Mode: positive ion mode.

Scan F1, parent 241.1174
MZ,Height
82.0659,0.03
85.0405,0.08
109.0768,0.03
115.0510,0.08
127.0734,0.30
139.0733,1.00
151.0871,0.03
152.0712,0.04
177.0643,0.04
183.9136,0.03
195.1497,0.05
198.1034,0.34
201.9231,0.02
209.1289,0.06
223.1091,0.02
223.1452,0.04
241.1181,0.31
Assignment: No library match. Formula: undetermined. By mass alone: 115.0510 C4H7N2O2+, 85.0405 C3H5N2O+. Observed at 0.5 min.

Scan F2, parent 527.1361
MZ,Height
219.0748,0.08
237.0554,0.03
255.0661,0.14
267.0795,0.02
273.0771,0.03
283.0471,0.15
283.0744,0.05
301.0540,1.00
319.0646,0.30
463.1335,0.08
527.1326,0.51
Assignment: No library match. Formula: undetermined. Observed at 0.9 min.

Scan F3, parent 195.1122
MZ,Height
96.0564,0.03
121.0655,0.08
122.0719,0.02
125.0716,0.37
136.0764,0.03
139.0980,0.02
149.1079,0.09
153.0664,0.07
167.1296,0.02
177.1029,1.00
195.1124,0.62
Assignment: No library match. Formula: undetermined. Neutral losses: H2O to 177.1029. By mass alone: 153.0664 C7H9N2O2+, 149.1079 C9H13N2+, 125.0716 C6H9N2O+, 121.0655 C8H9O+. Observed at 0.6 min.

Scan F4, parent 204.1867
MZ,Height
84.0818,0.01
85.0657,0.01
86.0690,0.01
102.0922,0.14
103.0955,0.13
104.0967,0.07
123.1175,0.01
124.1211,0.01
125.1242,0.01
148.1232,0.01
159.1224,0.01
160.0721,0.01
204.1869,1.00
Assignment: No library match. Formula: undetermined. Observed at 0.6 min.

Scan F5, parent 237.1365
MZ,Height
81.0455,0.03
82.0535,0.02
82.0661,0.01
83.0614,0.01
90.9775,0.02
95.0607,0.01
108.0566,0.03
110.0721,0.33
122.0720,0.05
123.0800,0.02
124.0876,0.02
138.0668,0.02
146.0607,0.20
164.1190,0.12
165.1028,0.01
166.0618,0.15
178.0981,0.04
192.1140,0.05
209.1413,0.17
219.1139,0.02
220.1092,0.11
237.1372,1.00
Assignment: Tentative composition C11H17N4O2+. This spectrum alone may not be enough to confirm it. (p = 0.73). Observed at 0.7 min.
Ranked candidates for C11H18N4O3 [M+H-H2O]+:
valylhistidine, CC(C)C(N)C(=O)NC(Cc1cnc[nH]1)C(=O)O (13%)
not listed (87%)
Annotated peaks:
m/z 81.0455 C4H5N2+
m/z 108.0566 C5H6N3+
m/z 110.0721 C5H8N3+
m/z 122.0720 C6H8N3+
m/z 124.0876 C6H10N3+
m/z 138.0668 C6H8N3O+ loss of C5H9NO
m/z 146.0607 C9H8NO+ loss of C2H9N3O
m/z 164.1190 C9H14N3+ loss of C2H3NO2
m/z 166.0618 C7H8N3O2+ loss of C4H9N
m/z 178.0981 C9H12N3O+ loss of C2H5NO
m/z 192.1140 C10H14N3O+ loss of CH3NO
m/z 209.1413 C10H17N4O+ loss of CO
m/z 220.1092 C11H14N3O2+ loss of NH3
m/z 237.1372 C11H17N4O2+ precursor

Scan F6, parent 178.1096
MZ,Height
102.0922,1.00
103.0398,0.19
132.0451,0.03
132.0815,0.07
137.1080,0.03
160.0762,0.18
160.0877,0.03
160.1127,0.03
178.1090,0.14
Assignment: Tentative composition C8H12N5+. Another ion of the same compound would help confirm this. Much of the strong signal is not assigned to this ion. Observed at 0.5 min.

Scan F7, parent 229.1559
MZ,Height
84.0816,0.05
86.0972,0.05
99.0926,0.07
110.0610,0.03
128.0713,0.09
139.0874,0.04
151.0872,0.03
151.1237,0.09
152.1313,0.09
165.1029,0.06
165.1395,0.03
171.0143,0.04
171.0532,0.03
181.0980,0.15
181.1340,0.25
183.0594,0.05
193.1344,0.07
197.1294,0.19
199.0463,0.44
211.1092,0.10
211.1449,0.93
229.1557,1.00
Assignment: Tentative composition C11H21N2O3+. (p = 0.70). Observed at 0.6 min.
Annotated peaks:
m/z 84.0816 C5H10N+
m/z 86.0972 C5H12N+
m/z 99.0926 C5H11N2+
m/z 128.0713 C6H10NO2+
m/z 139.0874 C7H11N2O+ loss of C4H10O2
m/z 151.1237 C9H15N2+ loss of C2H6O3
m/z 165.1029 C9H13N2O+ loss of C2H8O2
m/z 181.0980 C9H13N2O2+ loss of C2H8O
m/z 181.1340 C10H17N2O+ loss of CH4O2
m/z 193.1344 C11H17N2O+ loss of 2 H2O
m/z 197.1294 C10H17N2O2+ loss of CH4O
m/z 211.1449 C11H19N2O2+ loss of H2O
m/z 229.1557 C11H21N2O3+ precursor

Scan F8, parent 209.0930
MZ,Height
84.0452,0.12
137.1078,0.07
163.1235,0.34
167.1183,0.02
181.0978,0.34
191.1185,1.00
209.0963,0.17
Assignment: Ion formula C10H13N2O3+; adduct and structure open. This scan alone may not settle the call. Observed at 0.8 min.

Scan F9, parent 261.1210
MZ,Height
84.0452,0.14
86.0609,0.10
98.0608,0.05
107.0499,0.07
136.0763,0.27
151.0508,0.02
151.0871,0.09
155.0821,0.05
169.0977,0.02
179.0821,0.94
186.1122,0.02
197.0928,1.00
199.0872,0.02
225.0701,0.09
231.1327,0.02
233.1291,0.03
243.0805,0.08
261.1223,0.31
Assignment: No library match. Formula: undetermined. By mass alone: 151.0871 C8H11N2O+, 136.0763 C8H10NO+, 107.0499 C7H7O+, 98.0608 C5H8NO+, 86.0609 C4H8NO+, 84.0452 C4H6NO+. Possible markers: 136.0763 (tyrosine immonium). Observed at 0.7 min.

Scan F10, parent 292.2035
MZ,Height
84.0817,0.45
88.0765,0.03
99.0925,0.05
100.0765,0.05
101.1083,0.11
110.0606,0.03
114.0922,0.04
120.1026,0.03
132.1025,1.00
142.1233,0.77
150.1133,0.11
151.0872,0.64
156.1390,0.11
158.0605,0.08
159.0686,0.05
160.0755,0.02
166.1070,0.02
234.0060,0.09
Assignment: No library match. Tentative formulas, best first: C16H26N3O2+ (85% of fragment height). By mass alone: 156.1390 C9H18NO+, 151.0872 C8H11N2O+, 142.1233 C8H16NO+, 132.1025 C6H14NO2+, 101.1083 C5H13N2+, 99.0925 C5H11N2+, 84.0817 C5H10N+. Possible markers: 84.0817 (lysine or pipecolate immonium). Observed at 0.6 min.

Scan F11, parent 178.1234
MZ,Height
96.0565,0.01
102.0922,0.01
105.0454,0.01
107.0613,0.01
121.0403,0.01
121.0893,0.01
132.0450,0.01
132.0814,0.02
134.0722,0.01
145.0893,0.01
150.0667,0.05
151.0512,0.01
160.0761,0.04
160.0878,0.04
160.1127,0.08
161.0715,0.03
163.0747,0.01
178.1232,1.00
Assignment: Likely formula C11H15NO ([M+H]+, ion C11H16NO+). Observed at 0.7 min.

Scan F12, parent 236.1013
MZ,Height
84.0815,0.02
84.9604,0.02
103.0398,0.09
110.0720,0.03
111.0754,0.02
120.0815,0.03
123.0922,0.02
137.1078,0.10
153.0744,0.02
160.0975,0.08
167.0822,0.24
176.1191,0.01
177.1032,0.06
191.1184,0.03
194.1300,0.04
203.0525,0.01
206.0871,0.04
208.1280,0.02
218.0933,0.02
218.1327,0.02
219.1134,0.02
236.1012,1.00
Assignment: Likely formula C9H15N3O3 ([M+Na]+, ion C9H15N3NaO3+). Another ion of the same compound would help confirm this. (p = 0.85). Observed at 0.7 min.
Annotated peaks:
m/z 84.0815 C5H10N+
m/z 103.0398 C4H7O3+
m/z 110.0720 C5H8N3+
m/z 120.0815 C8H10N+
m/z 123.0922 C7H11N2+
m/z 137.1078 C8H13N2+ loss of CH2NNaO3
m/z 160.0975 C7H14NO3+ loss of C2HN2Na
m/z 167.0822 C8H11N2O2+ loss of CH4NNaO
m/z 236.1012 C9H15N3NaO3+ precursor

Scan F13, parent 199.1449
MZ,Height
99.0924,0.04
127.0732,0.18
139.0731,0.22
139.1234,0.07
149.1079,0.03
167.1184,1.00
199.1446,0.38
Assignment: Likely formula C10H18N2O2 ([M+H]+, ion C10H19N2O2+). (p = 0.86). Observed at 0.5 min.
Annotated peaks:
m/z 139.1234 C8H15N2+ loss of C2H4O2
m/z 167.1184 C9H15N2O+ loss of CH4O
m/z 199.1446 C10H19N2O2+ precursor

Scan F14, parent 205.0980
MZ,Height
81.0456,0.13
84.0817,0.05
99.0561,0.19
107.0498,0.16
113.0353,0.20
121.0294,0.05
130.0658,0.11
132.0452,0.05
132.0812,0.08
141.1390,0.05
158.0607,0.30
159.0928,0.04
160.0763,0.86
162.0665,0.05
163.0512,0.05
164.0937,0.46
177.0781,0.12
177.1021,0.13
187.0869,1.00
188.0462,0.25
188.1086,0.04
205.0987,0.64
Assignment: Likely formula C11H12N2O2 ([M+H]+, ion C11H13N2O2+). (p = 0.83). Observed at 0.7 min.
Annotated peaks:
m/z 81.0456 C4H5N2+
m/z 84.0817 C5H10N+
m/z 99.0561 C4H7N2O+
m/z 107.0498 C7H7O+ loss of C4H6N2O
m/z 113.0353 C4H5N2O2+ loss of C7H8
m/z 121.0294 C7H5O2+ loss of C4H8N2
m/z 130.0658 C9H8N+ loss of C2H5NO2
m/z 132.0452 C8H6NO+ loss of C3H7NO
m/z 132.0812 C9H10N+ loss of C2H3NO2
m/z 158.0607 C10H8NO+ loss of CH5NO
m/z 159.0928 C10H11N2+ loss of CH2O2
m/z 160.0763 C10H10NO+ loss of CH3NO
m/z 163.0512 C8H7N2O2+ loss of C3H6
m/z 187.0869 C11H11N2O+ loss of H2O
m/z 205.0987 C11H13N2O2+ precursor

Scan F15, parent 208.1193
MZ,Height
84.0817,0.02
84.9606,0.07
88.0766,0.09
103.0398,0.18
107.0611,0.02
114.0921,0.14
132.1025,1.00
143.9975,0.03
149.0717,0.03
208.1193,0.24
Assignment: Tentative composition C8H18NO5+. (p = 0.83). Observed at 0.5 min.
Annotated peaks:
m/z 88.0766 C4H10NO+
m/z 103.0398 C4H7O3+
m/z 114.0921 C6H12NO+ loss of C2H6O4
m/z 132.1025 C6H14NO2+ loss of C2H4O3
m/z 208.1193 C8H18NO5+ precursor

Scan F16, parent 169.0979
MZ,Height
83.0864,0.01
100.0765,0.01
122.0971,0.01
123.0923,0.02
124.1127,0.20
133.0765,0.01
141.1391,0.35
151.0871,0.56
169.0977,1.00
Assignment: Likely formula C8H12N2O2 ([M+H]+, ion C8H13N2O2+). (p = 0.90). Observed at 0.6 min.
Annotated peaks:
m/z 151.0871 C8H11N2O+ loss of H2O
m/z 169.0977 C8H13N2O2+ precursor

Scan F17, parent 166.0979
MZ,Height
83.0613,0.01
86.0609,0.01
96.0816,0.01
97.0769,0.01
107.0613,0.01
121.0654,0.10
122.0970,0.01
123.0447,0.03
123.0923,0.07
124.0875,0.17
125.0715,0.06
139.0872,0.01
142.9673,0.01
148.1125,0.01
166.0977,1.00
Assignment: Tentative composition C8H12N3O+. (p = 0.78). Observed at 0.7 min.
Annotated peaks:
m/z 83.0613 C4H7N2+ loss of C4H5NO
m/z 86.0609 C4H8NO+ loss of C4H4N2
m/z 96.0816 C6H10N+ loss of C2H2N2O
m/z 97.0769 C5H9N2+ loss of C3H3NO
m/z 123.0923 C7H11N2+ loss of HNCO
m/z 124.0875 C6H10N3+ loss of C2H2O
m/z 125.0715 C6H9N2O+ loss of C2H3N
m/z 166.0977 C8H12N3O+ precursor

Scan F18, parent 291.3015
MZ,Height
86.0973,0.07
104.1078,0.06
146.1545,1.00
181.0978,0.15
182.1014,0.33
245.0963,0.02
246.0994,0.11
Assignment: Tentative composition C16H39N2O2+. (p = 0.70). Observed at 0.8 min.
Annotated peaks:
m/z 86.0973 C5H12N+
m/z 104.1078 C5H14NO+
m/z 146.1545 C8H20NO+

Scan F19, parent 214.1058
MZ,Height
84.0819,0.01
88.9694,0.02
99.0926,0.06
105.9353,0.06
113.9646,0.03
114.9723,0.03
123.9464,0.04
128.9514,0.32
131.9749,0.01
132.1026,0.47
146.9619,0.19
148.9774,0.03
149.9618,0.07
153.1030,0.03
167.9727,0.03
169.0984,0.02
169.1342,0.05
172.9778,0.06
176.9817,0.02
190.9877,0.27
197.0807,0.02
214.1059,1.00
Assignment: Tentative composition C8H17NNaO4+. Observed at 0.6 min.

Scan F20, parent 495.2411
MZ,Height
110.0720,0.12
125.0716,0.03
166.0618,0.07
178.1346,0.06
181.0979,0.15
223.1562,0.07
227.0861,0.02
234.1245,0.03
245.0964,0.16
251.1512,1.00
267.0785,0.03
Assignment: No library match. Tentative formulas, best first: C30H31N4O3+ (100% of fragment height). By mass alone: 110.0720 C5H8N3+. Observed at 0.8 min.

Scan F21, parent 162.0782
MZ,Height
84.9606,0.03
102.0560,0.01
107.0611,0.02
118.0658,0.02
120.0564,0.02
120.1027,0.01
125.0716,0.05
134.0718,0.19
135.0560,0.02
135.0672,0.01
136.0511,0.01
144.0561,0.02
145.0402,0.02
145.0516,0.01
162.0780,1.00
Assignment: Ion formula C7H8N5+; adduct and structure open. Observed at 0.7 min.

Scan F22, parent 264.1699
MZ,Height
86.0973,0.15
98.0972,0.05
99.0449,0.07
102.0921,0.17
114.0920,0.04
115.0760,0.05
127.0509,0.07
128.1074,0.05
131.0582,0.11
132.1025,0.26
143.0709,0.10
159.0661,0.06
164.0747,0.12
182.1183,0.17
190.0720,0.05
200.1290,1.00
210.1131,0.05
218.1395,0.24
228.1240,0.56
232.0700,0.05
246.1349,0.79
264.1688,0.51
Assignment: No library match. Formula: undetermined. By mass alone: 132.1025 C6H14NO2+, 127.0509 C5H7N2O2+, 102.0921 C5H12NO+, 99.0449 C5H7O2+, 86.0973 C5H12N+. Observed at 0.7 min.

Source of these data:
Organisms in the study include: Epicoccum, Bacillus
Instrument: Q Exactive
Preparation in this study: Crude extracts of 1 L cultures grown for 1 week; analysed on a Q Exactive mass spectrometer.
Study design: Crude extracts of fungal and bacterial strains isolated from citrus trees under high citrus greening (HLB) pressure were profiled by LC-MS. All strains inhibited Liberibacter crescens in vitro. The design has no replicated comparison groups.
Time: 1 week
Material: crude extract of culture
Study: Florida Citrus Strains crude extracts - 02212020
